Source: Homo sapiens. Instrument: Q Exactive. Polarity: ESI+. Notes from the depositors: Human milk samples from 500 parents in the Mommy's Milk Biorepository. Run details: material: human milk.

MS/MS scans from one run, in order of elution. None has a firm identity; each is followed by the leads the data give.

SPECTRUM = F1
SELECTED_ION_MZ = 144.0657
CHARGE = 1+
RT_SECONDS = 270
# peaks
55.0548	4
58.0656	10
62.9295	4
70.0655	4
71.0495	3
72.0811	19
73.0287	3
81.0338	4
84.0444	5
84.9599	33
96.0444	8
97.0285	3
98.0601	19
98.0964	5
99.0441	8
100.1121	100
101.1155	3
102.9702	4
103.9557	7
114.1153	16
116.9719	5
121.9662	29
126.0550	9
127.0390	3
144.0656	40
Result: Composition C6H10NO3+; not identified further. Another ion of the same compound would help confirm this. Much of the strong signal is not assigned to this ion.

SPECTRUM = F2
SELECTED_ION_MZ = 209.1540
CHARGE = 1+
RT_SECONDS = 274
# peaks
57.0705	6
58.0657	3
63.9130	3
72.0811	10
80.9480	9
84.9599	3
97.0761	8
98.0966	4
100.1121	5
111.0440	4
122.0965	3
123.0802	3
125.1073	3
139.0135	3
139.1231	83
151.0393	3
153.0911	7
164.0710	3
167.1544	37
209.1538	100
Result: Tentative composition C13H21O2+. This scan alone may not settle the call. Much of the strong signal is not assigned to this ion.

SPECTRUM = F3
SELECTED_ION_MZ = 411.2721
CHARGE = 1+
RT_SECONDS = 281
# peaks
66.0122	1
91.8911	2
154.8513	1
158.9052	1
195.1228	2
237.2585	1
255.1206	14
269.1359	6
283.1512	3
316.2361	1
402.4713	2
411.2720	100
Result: Tentative formulas, best first: C21H40NaO6+ (score 0.17, explains 59%). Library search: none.
